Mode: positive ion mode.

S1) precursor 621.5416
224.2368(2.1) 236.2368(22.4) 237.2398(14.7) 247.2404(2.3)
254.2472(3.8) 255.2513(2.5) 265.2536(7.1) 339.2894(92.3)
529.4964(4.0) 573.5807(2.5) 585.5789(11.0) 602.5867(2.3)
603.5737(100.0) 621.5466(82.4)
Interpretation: Ion formula C39H73O5+; adduct and structure open. tR 8.0 min.

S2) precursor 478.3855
88.1126(100.0)[C5H14N+] 167.9921(10.6) 264.2712(9.6) 443.2566(13.8)
478.3925(77.4)[precursor]
Interpretation: Tentative composition C29H52NO4+. A better scan would help confirm this. Estimated probability 0.79. tR 8.1 min.

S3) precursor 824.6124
184.0715(7.5) 264.2682(6.6)[C18H34N+] 278.2834(11.1)[C19H36N+] 397.3673(10.1)[C25H49O3+]
619.6053(6.0) 626.6211(11.6)[C43H80NO+] 628.6397(2.3) 641.5826(6.0)
644.6307(38.1)[C43H82NO2+] 662.6308(3.4) 662.6570(2.3) 683.5950(100.0)[C45H79O4+]
765.5759(46.5)[C45H82O7P+ loss of C2H5NO] 806.6881(85.8)
Interpretation: Tentative composition C47H87NO8P+. Estimated probability 0.90. tR 8.1 min.

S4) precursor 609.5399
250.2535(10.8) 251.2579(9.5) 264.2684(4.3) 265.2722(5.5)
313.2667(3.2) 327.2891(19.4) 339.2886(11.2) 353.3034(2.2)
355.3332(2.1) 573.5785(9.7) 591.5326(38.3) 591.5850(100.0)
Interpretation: Tentative composition C38H73O5+. A better scan would help confirm this. tR 8.2 min.

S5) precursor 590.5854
89.0627(1.0) 224.2403(3.3) 236.2381(19.6)[C16H30N+] 247.2135(1.2)
250.2504(11.9) 254.2498(3.7) 268.2664(1.5) 335.2582(1.2)
560.5599(1.8) 572.5806(8.3)[C39H74NO+ loss of H2O] 573.3912(4.4) 573.4177(3.1)
588.7042(1.3) 590.5862(100.0)[precursor]
Interpretation: A weak lead: Cer 39:1;O2, C39H77NO3, [M+H-H2O]+. Estimated probability 0.64. tR 8.3 min.

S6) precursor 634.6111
236.2375(2.7) 238.2529(2.8) 250.2527(31.0)[C17H32N+] 262.2535(2.3)
264.2699(2.8) 268.2628(4.6)[C17H34NO+] 586.6006(2.5) 598.5908(12.0)[C41H76NO+ loss of 2 H2O]
616.6026(100.0)[C41H78NO2+ loss of H2O] 634.6136(30.6)[precursor]
Interpretation: C41H80NO3+; most likely C41H79NO3 as [M+H]+. No structure assigned. Class: Sphingolipids. Estimated probability 0.99. tR 8.3 min.

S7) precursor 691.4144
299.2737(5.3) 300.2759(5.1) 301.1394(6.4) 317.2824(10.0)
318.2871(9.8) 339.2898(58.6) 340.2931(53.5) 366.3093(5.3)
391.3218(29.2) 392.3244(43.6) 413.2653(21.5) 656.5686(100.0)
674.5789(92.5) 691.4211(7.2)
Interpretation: Tentative composition C40H60NaO8+. A better scan would help confirm this. tR 8.3 min.

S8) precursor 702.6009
245.2231(2.9) 311.2657(3.0) 325.2706(3.8)[C18H38NaO3+] 327.2820(1.8)
329.2896(3.4) 339.2879(19.7) 377.3090(1.6) 379.3239(3.4)
403.3237(8.6) 415.3265(2.4) 620.5274(11.3) 667.5590(46.2)
685.5758(48.3)[C42H78NaO5+ loss of NH3] 702.6027(100.0)[precursor]
Interpretation: Tentative composition C42H81NNaO5+. Another ion of the same compound would help confirm this. Estimated probability 0.80. tR 8.3 min.

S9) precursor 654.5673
341.3000(1.2) 342.3026(1.3) 355.2845(24.4)[C21H39O4+] 381.3002(24.5)[C23H41O4+]
383.3162(17.7)[C23H43O4+] 409.3326(16.9)[C25H45O4+] 549.4876(34.8)[C35H65O4+] 577.5202(5.8)[C37H69O4+ loss of C2H7NO2]
581.2521(1.5) 619.5554(4.0)[C39H73NO4+•] 619.5810(1.7) 636.6285(7.3)
637.3046(3.5) 654.5702(100.0)[precursor]
Interpretation: C39H76NO6+; most likely C39H72O6 as [M+NH4]+. No structure assigned. Class: Glycerolipids. A better scan would help confirm this. Estimated probability 0.82. tR 8.4 min.

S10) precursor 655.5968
339.2921(7.7) 355.2838(24.5)[C21H39O4+] 356.2926(26.4) 367.3143(6.8)
381.2993(24.6) 382.3034(36.9) 383.3152(25.5)[C23H43O4+] 384.3207(30.0)
409.3322(14.6) 410.3351(25.7) 549.4904(18.2) 550.4929(100.0)
578.5274(14.5) 637.6270(17.1)
Interpretation: Tentative composition C39H79N2O5+. Another ion of the same compound would help confirm this. Estimated probability 0.82. tR 8.4 min.

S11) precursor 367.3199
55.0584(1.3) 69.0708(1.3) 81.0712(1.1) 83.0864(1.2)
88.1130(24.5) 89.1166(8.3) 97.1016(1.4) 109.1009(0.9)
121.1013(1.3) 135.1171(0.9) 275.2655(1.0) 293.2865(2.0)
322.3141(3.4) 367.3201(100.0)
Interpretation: Low-mass fragments fit 121.1013 C9H13+, 97.1016 C7H13+, 88.1130 C5H14N+, 69.0708 C5H9+. tR 8.4 min.

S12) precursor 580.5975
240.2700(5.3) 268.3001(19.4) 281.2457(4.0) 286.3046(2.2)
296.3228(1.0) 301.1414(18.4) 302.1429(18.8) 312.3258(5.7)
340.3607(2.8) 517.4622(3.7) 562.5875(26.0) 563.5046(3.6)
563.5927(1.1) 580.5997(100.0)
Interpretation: Tentative composition C38H78NO2+. A better scan would help confirm this. tR 8.5 min.

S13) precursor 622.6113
224.2363(4.5)[C15H30N+] 236.2366(39.1)[C16H30N+] 252.2671(2.8) 254.2473(6.8)[C16H32NO+]
264.2681(27.6)[C18H34N+] 282.2782(4.7)[C18H36NO+] 574.5881(5.5)[C39H76NO+ loss of CH4O2] 586.5906(17.6)[C40H76NO+ loss of 2 H2O]
604.6008(100.0)[C40H78NO2+ loss of H2O] 622.6113(27.7)[precursor]
Interpretation: A weak lead: Cer 40:1;O2, C40H79NO3, [M+H]+. Estimated probability 0.56. tR 8.5 min.

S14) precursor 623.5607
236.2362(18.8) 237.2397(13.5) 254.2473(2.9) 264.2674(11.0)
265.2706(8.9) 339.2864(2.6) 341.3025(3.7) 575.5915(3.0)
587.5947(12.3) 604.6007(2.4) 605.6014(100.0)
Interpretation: Ion formula C39H75O5+; adduct and structure open. Much of the strong signal is not assigned to this ion. tR 8.5 min.

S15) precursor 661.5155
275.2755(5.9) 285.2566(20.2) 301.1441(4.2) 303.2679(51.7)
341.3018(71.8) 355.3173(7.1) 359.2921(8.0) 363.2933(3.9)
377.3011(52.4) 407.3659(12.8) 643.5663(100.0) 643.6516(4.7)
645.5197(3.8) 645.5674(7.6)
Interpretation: Ion formula C39H74KO5+; adduct and structure open. Another ion of the same compound would help confirm this. tR 8.5 min.

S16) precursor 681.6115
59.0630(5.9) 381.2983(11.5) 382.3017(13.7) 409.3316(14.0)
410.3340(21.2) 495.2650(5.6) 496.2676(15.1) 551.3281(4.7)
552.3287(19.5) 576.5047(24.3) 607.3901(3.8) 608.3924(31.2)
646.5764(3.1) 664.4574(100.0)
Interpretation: Ion formula C41H81N2O5+; adduct and structure open. Another ion of the same compound would help confirm this. Much of the strong signal is not assigned to this ion. tR 8.5 min.

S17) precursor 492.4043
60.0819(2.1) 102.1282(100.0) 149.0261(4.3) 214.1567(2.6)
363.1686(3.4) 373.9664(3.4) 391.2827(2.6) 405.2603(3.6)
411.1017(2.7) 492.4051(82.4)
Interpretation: Tentative composition C30H54NO4+. Estimated probability 0.81. tR 8.6 min.

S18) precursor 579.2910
301.1400(100.0)[C16H22NaO4+] 579.2935(15.8)[precursor]
Interpretation: Tentative composition C32H44NaO8+. A better scan would help confirm this. Estimated probability 0.80. tR 8.6 min.

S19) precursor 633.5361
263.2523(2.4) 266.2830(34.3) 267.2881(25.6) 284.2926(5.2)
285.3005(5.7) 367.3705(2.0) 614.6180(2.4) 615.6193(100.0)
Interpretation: Tentative composition C38H74NaO5+. Another ion of the same compound would help confirm this. tR 8.6 min.

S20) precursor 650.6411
266.2833(5.2)[C18H36N+] 284.2948(10.9)[C18H38NO+] 302.3053(3.2) 614.6226(7.1)[C42H80NO+ loss of 2 H2O]
632.6321(100.0)[C42H82NO2+ loss of H2O] 650.6434(73.0)[precursor]
Interpretation: A weak lead: Cer 42:1;O2, C42H83NO3, [M+H]+. Estimated probability 0.67. tR 8.6 min.

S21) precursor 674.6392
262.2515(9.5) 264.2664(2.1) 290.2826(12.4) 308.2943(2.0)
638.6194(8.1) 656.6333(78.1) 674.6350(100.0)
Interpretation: Neutral losses: H2O to 656.6333, 2 H2O to 638.6194. Tentative formulas, best first: C44H84NO3+, score 0.33. tR 8.6 min.

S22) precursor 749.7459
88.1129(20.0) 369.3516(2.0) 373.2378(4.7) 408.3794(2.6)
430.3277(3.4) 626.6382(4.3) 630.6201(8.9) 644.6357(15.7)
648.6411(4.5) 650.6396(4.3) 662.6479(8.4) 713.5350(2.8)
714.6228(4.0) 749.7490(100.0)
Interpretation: Low-mass fragments fit 88.1129 C5H14N+. Tentative formulas, best first: C48H97N2O3+, score 0.13. tR 8.7 min.

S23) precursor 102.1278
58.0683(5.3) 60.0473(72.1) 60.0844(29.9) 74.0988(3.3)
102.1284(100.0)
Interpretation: Tentative composition C6H16N+. tR 8.7 min.

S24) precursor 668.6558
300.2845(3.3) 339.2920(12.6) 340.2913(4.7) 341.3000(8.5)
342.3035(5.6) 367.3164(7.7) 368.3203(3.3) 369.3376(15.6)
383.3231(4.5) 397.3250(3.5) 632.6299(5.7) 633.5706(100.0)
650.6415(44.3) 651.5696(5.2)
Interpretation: Ion formula C42H86NO4+; adduct and structure open. tR 8.7 min.

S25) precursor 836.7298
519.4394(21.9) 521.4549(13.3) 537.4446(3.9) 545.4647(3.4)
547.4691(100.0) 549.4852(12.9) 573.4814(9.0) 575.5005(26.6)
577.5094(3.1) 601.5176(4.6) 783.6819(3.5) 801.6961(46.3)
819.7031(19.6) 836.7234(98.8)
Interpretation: Neutral losses: NH3 to 819.7031, H2O + NH3 to 801.6961. tR 8.7 min.

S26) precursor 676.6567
292.3000(5.6)[C20H38N+] 310.3113(4.4)[C20H40NO+] 328.3224(1.6) 341.3028(2.1)
342.3104(1.6) 392.3243(1.7) 640.6396(4.2)[C44H82NO+ loss of 2 H2O] 658.5803(4.2)
658.6479(76.8)[C44H84NO2+ loss of H2O] 676.6590(100.0)[precursor]
Interpretation: A weak lead: Cer 44:2;O2, C44H85NO3, [M+H]+. Estimated probability 0.97. tR 8.7 min.

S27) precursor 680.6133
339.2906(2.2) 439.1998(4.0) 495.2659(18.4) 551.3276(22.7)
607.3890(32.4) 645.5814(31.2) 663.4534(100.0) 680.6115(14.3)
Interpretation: Tentative composition C42H82NO5+. Much of the strong signal is not assigned to this ion. tR 8.8 min.

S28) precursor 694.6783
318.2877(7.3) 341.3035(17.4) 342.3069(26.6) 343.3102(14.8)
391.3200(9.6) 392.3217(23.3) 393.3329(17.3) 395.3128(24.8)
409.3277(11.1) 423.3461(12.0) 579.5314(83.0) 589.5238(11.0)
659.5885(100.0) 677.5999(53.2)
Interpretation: Likely inorganic or metal-containing ion. A better scan would help confirm this. Estimated probability 0.77. tR 8.8 min.

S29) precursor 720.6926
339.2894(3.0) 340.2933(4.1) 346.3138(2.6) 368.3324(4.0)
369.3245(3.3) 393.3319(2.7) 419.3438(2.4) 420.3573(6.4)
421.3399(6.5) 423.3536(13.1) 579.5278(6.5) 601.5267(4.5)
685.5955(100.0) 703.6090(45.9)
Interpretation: Tentative composition C48H91NNaO+. A better scan would help confirm this. tR 8.8 min.

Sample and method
Method: positive mode QTOF
Run type: pooled QC
Dataset: Metabolomics Workbench ST000680 - GNPS - Functional genomics study on Non Alcoholic fatty liver disease (NAFLD) - part III
Keywords: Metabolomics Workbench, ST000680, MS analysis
